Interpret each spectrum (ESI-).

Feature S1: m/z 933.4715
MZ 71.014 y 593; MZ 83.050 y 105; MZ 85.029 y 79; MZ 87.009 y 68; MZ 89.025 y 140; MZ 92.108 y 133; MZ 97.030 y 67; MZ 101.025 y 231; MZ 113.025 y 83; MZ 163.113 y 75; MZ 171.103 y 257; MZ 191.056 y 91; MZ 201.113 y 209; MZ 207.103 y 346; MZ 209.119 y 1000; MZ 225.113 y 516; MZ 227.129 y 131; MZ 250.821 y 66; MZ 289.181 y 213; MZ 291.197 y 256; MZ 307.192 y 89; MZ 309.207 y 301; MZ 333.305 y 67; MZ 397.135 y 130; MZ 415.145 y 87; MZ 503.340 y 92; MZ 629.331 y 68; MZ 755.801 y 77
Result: Peaks explained: 309.207 C18H29O4-, 225.113 C12H17O4-, 209.119 C12H17O3-, 207.103 C12H15O3-, 171.103 C9H15O3-, 71.014 C3H3O2-. Ion formula probably C45H73O20-. Energy setting: 27.5.

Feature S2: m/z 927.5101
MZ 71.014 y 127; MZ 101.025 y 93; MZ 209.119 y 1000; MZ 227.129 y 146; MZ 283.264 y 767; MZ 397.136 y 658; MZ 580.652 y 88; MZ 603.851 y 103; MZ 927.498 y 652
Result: Low-mass fragments fit 101.025 C4H5O3-, 71.014 C3H3O2-. Energy setting: 27.5.

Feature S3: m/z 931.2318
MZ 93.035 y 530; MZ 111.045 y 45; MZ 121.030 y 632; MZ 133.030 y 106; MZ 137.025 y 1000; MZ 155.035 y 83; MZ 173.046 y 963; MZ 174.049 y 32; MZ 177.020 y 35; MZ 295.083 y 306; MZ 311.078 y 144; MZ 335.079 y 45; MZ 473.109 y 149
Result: Low-mass fragments fit 173.046 C7H9O5-, 155.035 C7H7O4-, 93.035 C6H5O-. Possible markers: 93.035 (phenolate). Energy setting: 27.5.

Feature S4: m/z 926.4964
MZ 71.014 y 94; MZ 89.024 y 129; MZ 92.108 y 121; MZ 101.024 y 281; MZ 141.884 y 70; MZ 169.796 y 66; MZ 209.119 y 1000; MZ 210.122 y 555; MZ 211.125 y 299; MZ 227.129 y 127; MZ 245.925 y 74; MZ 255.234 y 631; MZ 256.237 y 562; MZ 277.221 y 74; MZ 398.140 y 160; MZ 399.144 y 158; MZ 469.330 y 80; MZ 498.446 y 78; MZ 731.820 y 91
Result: Low-mass fragments fit 101.024 C4H5O3-, 89.024 C3H5O3-, 71.014 C3H3O2-. Energy setting: 27.5.

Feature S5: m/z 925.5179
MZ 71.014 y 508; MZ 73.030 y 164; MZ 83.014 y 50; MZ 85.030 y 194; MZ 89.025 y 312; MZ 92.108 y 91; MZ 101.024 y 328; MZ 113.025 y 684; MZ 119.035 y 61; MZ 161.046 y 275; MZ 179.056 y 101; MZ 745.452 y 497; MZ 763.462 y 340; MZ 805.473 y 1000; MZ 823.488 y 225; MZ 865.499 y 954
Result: Main product ions: 865.499 C46H73O15-, 805.473 C44H69O13-, 113.025 C5H5O3-. Ion formula probably C48H77O17-. Energy setting: 27.5.

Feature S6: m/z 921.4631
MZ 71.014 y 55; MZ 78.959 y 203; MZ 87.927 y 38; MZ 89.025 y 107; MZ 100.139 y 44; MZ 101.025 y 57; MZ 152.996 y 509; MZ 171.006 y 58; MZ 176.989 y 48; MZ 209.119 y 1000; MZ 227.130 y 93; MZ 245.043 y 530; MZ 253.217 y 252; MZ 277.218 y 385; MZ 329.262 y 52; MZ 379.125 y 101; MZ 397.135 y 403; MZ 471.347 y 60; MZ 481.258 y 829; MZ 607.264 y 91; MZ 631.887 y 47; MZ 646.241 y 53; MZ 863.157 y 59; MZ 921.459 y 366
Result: Low-mass fragments fit 101.025 C4H5O3-, 89.025 C3H5O3-, 71.014 C3H3O2-. Energy setting: 27.5.

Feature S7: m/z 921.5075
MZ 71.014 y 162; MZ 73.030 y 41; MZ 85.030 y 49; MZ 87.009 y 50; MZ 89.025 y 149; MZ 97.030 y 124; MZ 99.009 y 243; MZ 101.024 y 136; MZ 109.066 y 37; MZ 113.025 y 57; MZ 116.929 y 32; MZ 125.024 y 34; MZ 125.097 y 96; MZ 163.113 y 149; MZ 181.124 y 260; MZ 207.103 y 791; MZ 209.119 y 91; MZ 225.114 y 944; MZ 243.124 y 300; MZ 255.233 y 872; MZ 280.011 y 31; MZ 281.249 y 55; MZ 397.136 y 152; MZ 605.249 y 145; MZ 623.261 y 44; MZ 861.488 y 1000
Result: Main product ions: 861.488 C43H73O17-, 255.233 C16H31O2-, 225.114 C12H17O4-. Ion formula probably C45H77O19-. Energy setting: 27.5.

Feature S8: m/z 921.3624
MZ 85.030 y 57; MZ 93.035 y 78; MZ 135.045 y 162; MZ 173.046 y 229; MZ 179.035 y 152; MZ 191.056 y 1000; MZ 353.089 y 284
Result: Low-mass fragments fit 93.035 C6H5O-, 85.030 C4H5O2-. Energy setting: 27.5.

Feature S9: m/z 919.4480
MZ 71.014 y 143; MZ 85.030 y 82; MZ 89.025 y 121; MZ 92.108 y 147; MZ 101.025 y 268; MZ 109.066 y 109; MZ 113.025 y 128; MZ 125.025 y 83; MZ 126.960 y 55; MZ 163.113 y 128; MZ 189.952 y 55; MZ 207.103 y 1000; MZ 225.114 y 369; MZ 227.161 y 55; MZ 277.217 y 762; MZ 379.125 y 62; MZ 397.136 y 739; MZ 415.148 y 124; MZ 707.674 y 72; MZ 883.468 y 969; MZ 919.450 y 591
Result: Low-mass fragments fit 163.113 C11H15O-, 113.025 C5H5O3-, 101.025 C4H5O3-, 89.025 C3H5O3-, 71.014 C3H3O2-. Energy setting: 27.5.

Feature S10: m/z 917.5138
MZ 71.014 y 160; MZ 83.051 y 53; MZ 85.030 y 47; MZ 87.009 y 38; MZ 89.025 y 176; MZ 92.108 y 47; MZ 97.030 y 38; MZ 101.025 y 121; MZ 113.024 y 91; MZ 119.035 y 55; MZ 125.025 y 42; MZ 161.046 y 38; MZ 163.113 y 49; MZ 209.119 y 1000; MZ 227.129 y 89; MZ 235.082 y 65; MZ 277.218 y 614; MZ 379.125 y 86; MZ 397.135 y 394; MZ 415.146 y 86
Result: Low-mass fragments fit 119.035 C4H7O4-, 113.024 C5H5O3-, 101.025 C4H5O3-, 89.025 C3H5O3-, 71.014 C3H3O2-. Possible markers: 89.025 (lactate). Energy setting: 27.5.

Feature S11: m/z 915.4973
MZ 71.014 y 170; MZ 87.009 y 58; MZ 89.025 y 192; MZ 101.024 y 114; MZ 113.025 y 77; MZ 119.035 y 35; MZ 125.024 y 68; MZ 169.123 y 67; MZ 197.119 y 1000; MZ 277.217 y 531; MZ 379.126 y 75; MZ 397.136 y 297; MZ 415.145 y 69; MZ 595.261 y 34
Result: Low-mass fragments fit 125.024 C6H5O3-, 113.025 C5H5O3-, 101.024 C4H5O3-, 89.025 C3H5O3-, 71.014 C3H3O2-. Possible markers: 89.025 (lactate). Energy setting: 27.5.

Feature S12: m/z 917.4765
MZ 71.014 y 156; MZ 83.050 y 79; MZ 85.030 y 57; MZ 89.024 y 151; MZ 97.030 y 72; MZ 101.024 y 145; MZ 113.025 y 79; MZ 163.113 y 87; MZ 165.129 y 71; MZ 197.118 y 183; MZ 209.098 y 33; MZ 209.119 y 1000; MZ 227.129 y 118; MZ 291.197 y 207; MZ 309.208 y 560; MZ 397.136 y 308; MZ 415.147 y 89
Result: Low-mass fragments fit 163.113 C11H15O-, 101.024 C4H5O3-, 89.024 C3H5O3-, 83.050 C5H7O-, 71.014 C3H3O2-. Possible markers: 89.024 (lactate). Energy setting: 27.5.

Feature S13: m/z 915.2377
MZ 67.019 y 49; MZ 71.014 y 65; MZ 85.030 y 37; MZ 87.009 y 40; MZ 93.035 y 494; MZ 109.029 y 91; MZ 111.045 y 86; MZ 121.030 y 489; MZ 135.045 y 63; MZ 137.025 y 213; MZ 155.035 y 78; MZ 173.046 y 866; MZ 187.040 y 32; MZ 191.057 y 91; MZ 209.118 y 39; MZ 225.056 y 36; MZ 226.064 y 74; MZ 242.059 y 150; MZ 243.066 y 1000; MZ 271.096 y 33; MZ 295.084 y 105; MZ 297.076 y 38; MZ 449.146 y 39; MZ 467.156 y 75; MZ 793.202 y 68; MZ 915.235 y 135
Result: Low-mass fragments fit 155.035 C7H7O4-, 111.045 C6H7O2-, 109.029 C6H5O2-, 93.035 C6H5O-, 71.014 C3H3O2-. Possible markers: 93.035 (phenolate). Energy setting: 27.5.

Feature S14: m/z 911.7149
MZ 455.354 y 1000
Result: Ion formula probably C60H95O6-. Energy setting: 27.5.

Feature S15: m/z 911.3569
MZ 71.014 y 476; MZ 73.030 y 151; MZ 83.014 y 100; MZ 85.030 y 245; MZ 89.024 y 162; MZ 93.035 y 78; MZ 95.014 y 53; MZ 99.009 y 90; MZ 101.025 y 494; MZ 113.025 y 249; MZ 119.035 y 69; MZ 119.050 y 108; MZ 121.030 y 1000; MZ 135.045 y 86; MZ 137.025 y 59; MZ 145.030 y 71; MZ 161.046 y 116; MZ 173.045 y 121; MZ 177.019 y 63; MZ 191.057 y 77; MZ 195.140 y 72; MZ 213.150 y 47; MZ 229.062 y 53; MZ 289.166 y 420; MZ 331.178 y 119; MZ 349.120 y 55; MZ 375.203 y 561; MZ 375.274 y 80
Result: Low-mass fragments fit 113.025 C5H5O3-, 101.025 C4H5O3-, 89.024 C3H5O3-, 85.030 C4H5O2-, 71.014 C3H3O2-. Possible markers: 113.025 (hexuronic acid or hexose fragment), 89.024 (lactate). Energy setting: 27.5.

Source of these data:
Study organism: Prunus persica
MS platform: Q Exactive
Title: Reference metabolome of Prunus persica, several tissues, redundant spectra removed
